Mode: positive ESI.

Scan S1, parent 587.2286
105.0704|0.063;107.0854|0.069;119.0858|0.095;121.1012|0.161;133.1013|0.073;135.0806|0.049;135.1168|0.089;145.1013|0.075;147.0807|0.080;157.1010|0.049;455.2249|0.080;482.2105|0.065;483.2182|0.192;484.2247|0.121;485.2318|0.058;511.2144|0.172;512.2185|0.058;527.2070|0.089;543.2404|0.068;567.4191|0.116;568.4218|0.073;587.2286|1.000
Tentative composition C35H31N4O5+. Estimated probability 0.59. Elutes at 16.9 min.
Chance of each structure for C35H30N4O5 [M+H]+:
- C=CC1=C(C)c2cc3[nH]c(cc4nc(c5c6[nH]c(cc1n2)c(C)c6C(=O)C5C(=O)OC)C(C=CC(=O)O)=C4C)c(C)c3C=C: 0.11
- C=CC1=C(C)c2cc3[nH]c(cc4nc(c5c6[nH]c(cc1n2)c(C)c6C(=O)C5C(=O)OC)C(C=CC1OO1)=C4C)c(C)c3C=C: 0.04
- none of these: 0.85
Peak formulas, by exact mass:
- 587.2286 C35H31N4O5+ (precursor)
- 543.2404 C34H31N4O3+
- 527.2070 C33H27N4O3+
- 485.2318 C32H29N4O+
- 483.2182 C32H27N4O+
- 482.2105 C34H28NO2+
- 455.2249 C33H29NO+•
- 157.1010 C12H13+
- 147.0807 C10H11O+
- 145.1013 C11H13+
- 135.1168 C10H15+
- 135.0806 C9H11O+
- 133.1013 C10H13+
- 121.1012 C9H13+
- 119.0858 C9H11+
- 107.0854 C8H11+
- 105.0704 C8H9+

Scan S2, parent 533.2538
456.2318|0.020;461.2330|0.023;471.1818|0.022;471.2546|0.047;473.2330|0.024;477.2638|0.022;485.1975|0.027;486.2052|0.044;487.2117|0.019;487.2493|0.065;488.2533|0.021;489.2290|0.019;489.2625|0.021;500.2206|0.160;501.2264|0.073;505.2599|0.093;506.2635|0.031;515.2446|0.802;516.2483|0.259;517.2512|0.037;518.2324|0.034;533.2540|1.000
Ion C33H33N4O3+, likely [M+H]+ of C33H32N4O3; structure open. Likely class: Tetrapyrroles and derivatives. Estimated probability 0.77. Elutes at 16.9 min.
Peak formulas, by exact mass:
- 533.2540 C33H33N4O3+ (precursor)
- 515.2446 C33H31N4O2+
- 505.2599 C32H33N4O2+
- 500.2206 C32H28N4O2+•
- 487.2493 C32H31N4O+
- 471.2546 C32H31N4+

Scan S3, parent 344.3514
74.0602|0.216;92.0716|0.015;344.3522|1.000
Ion C21H46NO2+, likely [M+H]+ of C21H45NO2; structure open. Estimated probability 0.99. Elutes at 16.9 min.
Chance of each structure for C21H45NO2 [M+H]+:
- 1-amino-3-octadecoxypropan-2-ol, CCCCCCCCCCCCCCCCCCOCC(O)CN: 0.11
- 2-amino-3-octadecoxypropan-1-ol, CCCCCCCCCCCCCCCCCCOCC(N)CO: 0.04
- none of these: 0.85
Peak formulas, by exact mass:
- 344.3522 C21H46NO2+ (precursor)
- 74.0602 C3H8NO+

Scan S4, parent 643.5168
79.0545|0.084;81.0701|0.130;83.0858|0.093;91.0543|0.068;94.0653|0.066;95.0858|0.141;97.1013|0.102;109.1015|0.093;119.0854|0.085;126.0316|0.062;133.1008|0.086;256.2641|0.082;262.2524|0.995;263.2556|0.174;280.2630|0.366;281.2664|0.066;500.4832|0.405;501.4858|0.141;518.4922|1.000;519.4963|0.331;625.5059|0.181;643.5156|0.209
Ion C36H72N2O5P+, likely [M+H]+ of C36H71N2O5P; structure open. Estimated probability 0.70. Elutes at 16.9 min.
Chance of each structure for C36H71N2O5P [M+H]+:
- CCCCCCCCCC=CCCC=CC(O)C(COP(=O)(O)CCN)NC(=O)CCCCCCCCCCCCCCC: 0.56
- none of these: 0.44
Peak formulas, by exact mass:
- 643.5156 C36H72N2O5P+ (precursor)
- 625.5059 C36H70N2O4P+
- 518.4922 C34H64NO2+
- 500.4832 C34H62NO+
- 280.2630 C18H34NO+
- 262.2524 C18H32N+
- 256.2641 C16H34NO+
- 133.1008 C10H13+
- 126.0316 C2H9NO3P+
- 119.0854 C9H11+
- 109.1015 C8H13+
- 97.1013 C7H13+
- 95.0858 C7H11+
- 94.0653 C6H8N+
- 91.0543 C7H7+
- 83.0858 C6H11+
- 81.0701 C6H9+
- 79.0545 C6H7+

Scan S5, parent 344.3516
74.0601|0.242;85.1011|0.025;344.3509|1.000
Ion C21H46NO2+, likely [M+H]+ of C21H45NO2; structure open. Estimated probability 0.99. Elutes at 17.2 min.
Chance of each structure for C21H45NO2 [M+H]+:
- 1-amino-3-octadecoxypropan-2-ol, CCCCCCCCCCCCCCCCCCOCC(O)CN: 0.11
- 2-amino-3-octadecoxypropan-1-ol, CCCCCCCCCCCCCCCCCCOCC(N)CO: 0.04
- none of these: 0.85
Peak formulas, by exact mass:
- 344.3509 C21H46NO2+ (precursor)
- 85.1011 C6H13+
- 74.0601 C3H8NO+

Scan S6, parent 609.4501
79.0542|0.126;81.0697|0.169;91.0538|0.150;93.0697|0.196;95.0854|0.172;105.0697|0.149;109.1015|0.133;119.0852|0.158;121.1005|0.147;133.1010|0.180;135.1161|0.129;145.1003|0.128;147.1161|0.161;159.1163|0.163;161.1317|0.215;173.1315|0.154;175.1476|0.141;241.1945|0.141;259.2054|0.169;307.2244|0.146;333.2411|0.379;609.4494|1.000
Tentative composition C39H61O5+. Elutes at 17.2 min.
Peak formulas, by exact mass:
- 609.4494 C39H61O5+ (precursor)
- 333.2411 C21H33O3+
- 259.2054 C18H27O+
- 241.1945 C18H25+
- 175.1476 C13H19+
- 173.1315 C13H17+
- 161.1317 C12H17+
- 159.1163 C12H15+
- 147.1161 C11H15+
- 145.1003 C11H13+
- 135.1161 C10H15+
- 133.1010 C10H13+
- 121.1005 C9H13+
- 119.0852 C9H11+
- 109.1015 C8H13+
- 105.0697 C8H9+
- 95.0854 C7H11+
- 93.0697 C7H9+
- 91.0538 C7H7+
- 81.0697 C6H9+
- 79.0542 C6H7+

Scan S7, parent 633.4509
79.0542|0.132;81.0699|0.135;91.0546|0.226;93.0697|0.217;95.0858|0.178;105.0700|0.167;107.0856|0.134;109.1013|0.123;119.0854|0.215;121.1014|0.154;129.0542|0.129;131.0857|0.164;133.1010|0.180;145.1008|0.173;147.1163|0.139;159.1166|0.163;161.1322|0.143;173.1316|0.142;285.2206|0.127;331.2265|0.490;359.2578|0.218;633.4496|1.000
Tentative composition C41H61O5+. Elutes at 17.4 min.
Peak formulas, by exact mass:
- 633.4496 C41H61O5+ (precursor)
- 359.2578 C23H35O3+
- 331.2265 C21H31O3+
- 285.2206 C20H29O+
- 173.1316 C13H17+
- 161.1322 C12H17+
- 159.1166 C12H15+
- 147.1163 C11H15+
- 145.1008 C11H13+
- 133.1010 C10H13+
- 131.0857 C10H11+
- 129.0542 C6H9O3+
- 121.1014 C9H13+
- 119.0854 C9H11+
- 109.1013 C8H13+
- 107.0856 C8H11+
- 105.0700 C8H9+
- 95.0858 C7H11+
- 93.0697 C7H9+
- 91.0546 C7H7+
- 81.0699 C6H9+
- 79.0542 C6H7+

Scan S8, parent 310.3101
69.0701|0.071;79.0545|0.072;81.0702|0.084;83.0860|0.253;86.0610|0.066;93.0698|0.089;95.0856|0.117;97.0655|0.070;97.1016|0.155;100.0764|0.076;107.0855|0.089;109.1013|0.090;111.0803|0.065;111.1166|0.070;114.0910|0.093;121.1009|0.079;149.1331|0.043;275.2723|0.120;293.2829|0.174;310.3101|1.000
Ion C20H40NO+, likely [M+H]+ of C20H39NO; structure open. Estimated probability 0.81. Elutes at 17.4 min.
Peak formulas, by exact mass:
- 310.3101 C20H40NO+ (precursor)
- 293.2829 C20H37O+
- 275.2723 C20H35+
- 149.1331 C11H17+
- 121.1009 C9H13+
- 114.0910 C6H12NO+
- 111.1166 C8H15+
- 111.0803 C7H11O+
- 109.1013 C8H13+
- 107.0855 C8H11+
- 100.0764 C5H10NO+
- 97.1016 C7H13+
- 97.0655 C6H9O+
- 95.0856 C7H11+
- 93.0698 C7H9+
- 86.0610 C4H8NO+
- 83.0860 C6H11+
- 81.0702 C6H9+
- 79.0545 C6H7+
- 69.0701 C5H9+

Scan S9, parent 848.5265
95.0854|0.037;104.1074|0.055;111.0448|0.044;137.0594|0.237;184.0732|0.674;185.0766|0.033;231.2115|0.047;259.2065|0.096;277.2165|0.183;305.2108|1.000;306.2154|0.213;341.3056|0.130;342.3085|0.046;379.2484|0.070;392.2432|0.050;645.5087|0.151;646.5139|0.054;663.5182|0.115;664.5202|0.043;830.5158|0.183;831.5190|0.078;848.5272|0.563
Precursor loses H2O to 830.5158. Low-mass fragments fit 104.1074 C5H14NO+. No formula scored well. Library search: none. Elutes at 17.7 min.

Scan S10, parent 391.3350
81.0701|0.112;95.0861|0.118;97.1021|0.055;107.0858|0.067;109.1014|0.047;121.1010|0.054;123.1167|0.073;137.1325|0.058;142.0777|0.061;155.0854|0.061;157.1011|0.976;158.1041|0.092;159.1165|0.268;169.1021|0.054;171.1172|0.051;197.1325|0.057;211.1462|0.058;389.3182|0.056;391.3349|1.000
Tentative composition C29H43+. Another ion of the same compound would help confirm this. Estimated probability 0.71. Elutes at 17.8 min.
Peak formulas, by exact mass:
- 391.3349 C29H43+ (precursor)
- 197.1325 C15H17+
- 171.1172 C13H15+
- 159.1165 C12H15+
- 157.1011 C12H13+
- 155.0854 C12H11+
- 137.1325 C10H17+
- 123.1167 C9H15+
- 121.1010 C9H13+
- 109.1014 C8H13+
- 107.0858 C8H11+
- 97.1021 C7H13+
- 95.0861 C7H11+
- 81.0701 C6H9+

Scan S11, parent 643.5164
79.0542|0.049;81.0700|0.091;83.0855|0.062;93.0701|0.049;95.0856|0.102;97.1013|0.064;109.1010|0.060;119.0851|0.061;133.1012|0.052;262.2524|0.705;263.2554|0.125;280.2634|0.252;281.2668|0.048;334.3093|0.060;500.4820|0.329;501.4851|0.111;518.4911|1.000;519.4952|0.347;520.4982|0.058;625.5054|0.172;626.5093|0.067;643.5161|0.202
Ion C36H72N2O5P+, likely [M+H]+ of C36H71N2O5P; structure open. Estimated probability 0.70. Elutes at 17.9 min.
Chance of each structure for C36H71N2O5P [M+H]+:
- CCCCCCCCCC=CCCC=CC(O)C(COP(=O)(O)CCN)NC(=O)CCCCCCCCCCCCCCC: 0.56
- none of these: 0.44
Peak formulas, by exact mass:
- 643.5161 C36H72N2O5P+ (precursor)
- 625.5054 C36H70N2O4P+
- 518.4911 C34H64NO2+
- 500.4820 C34H62NO+
- 334.3093 C22H40NO+
- 280.2634 C18H34NO+
- 262.2524 C18H32N+
- 133.1012 C10H13+
- 119.0851 C9H11+
- 109.1010 C8H13+
- 97.1013 C7H13+
- 95.0856 C7H11+
- 93.0701 C7H9+
- 83.0855 C6H11+
- 81.0700 C6H9+
- 79.0542 C6H7+

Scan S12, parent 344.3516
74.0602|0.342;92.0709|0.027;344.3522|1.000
Ion C21H46NO2+, likely [M+H]+ of C21H45NO2; structure open. Estimated probability 0.99. Elutes at 18.1 min.
Chance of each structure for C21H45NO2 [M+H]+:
- 1-amino-3-octadecoxypropan-2-ol, CCCCCCCCCCCCCCCCCCOCC(O)CN: 0.11
- 2-amino-3-octadecoxypropan-1-ol, CCCCCCCCCCCCCCCCCCOCC(N)CO: 0.04
- none of these: 0.85
Peak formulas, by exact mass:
- 344.3522 C21H46NO2+ (precursor)
- 92.0709 C3H10NO2+
- 74.0602 C3H8NO+

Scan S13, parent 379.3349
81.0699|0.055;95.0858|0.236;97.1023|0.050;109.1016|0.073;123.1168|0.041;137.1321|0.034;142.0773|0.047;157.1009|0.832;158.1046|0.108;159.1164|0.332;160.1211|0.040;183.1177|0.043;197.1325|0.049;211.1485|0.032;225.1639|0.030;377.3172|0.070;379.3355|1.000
Tentative composition C28H43+. Estimated probability 0.77. Elutes at 18.1 min.
Chance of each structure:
- Cc1c2c(cc3c1CCC1(C)C3CCC1C(C)CCC(C)C(C)C)CC(O)CC2 as [M+H-H2O]+: 0.07
- Cc1c2c(cc3c1CCC1(C)C3CCC1C(C)CCC(C)C(C)C)CCC=C2 as [M+H]+: 0.06
- none of these: 0.87
Peak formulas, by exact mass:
- 379.3355 C28H43+ (precursor)
- 197.1325 C15H17+
- 183.1177 C14H15+
- 159.1164 C12H15+
- 157.1009 C12H13+
- 137.1321 C10H17+
- 123.1168 C9H15+
- 109.1016 C8H13+
- 95.0858 C7H11+
- 81.0699 C6H9+

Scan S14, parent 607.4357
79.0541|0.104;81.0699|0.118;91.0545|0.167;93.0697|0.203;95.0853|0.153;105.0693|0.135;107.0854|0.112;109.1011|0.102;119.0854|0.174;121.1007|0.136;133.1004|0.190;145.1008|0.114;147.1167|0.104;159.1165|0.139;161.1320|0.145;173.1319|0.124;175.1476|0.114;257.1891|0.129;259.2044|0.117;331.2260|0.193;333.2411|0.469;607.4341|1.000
Tentative composition C39H59O5+. Elutes at 18.2 min.
Peak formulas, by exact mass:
- 607.4341 C39H59O5+ (precursor)
- 333.2411 C21H33O3+
- 331.2260 C21H31O3+
- 257.1891 C18H25O+
- 175.1476 C13H19+
- 173.1319 C13H17+
- 161.1320 C12H17+
- 159.1165 C12H15+
- 147.1167 C11H15+
- 145.1008 C11H13+
- 133.1004 C10H13+
- 121.1007 C9H13+
- 119.0854 C9H11+
- 109.1011 C8H13+
- 107.0854 C8H11+
- 105.0693 C8H9+
- 95.0853 C7H11+
- 93.0697 C7H9+
- 91.0545 C7H7+
- 81.0699 C6H9+
- 79.0541 C6H7+

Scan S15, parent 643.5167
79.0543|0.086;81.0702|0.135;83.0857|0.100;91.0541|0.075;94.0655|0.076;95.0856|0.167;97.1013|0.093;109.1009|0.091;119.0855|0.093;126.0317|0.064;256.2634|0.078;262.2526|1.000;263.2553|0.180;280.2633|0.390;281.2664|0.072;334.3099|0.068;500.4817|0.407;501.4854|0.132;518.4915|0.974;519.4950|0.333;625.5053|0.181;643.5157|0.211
Ion C36H72N2O5P+, likely [M+H]+ of C36H71N2O5P; structure open. Estimated probability 0.70. Elutes at 18.4 min.
Chance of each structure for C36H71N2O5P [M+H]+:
- CCCCCCCCCC=CCCC=CC(O)C(COP(=O)(O)CCN)NC(=O)CCCCCCCCCCCCCCC: 0.56
- none of these: 0.44
Peak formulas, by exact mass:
- 643.5157 C36H72N2O5P+ (precursor)
- 625.5053 C36H70N2O4P+
- 518.4915 C34H64NO2+
- 500.4817 C34H62NO+
- 334.3099 C22H40NO+
- 280.2633 C18H34NO+
- 262.2526 C18H32N+
- 256.2634 C16H34NO+
- 126.0317 C2H9NO3P+
- 119.0855 C9H11+
- 109.1009 C8H13+
- 97.1013 C7H13+
- 95.0856 C7H11+
- 94.0655 C6H8N+
- 91.0541 C7H7+
- 83.0857 C6H11+
- 81.0702 C6H9+
- 79.0543 C6H7+

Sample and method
Species: Orbicella faveolata
Instrument: impact II
Preparation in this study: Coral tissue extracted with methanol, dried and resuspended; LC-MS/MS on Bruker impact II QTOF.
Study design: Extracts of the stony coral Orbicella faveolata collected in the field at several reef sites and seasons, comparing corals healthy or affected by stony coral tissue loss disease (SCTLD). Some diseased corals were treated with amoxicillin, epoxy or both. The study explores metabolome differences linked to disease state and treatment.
Health: healthy (SCTLD absent)
Time: Winter
Treatment: amoxicillin
Material: coral tissue extract
Setting: Looe
Dataset: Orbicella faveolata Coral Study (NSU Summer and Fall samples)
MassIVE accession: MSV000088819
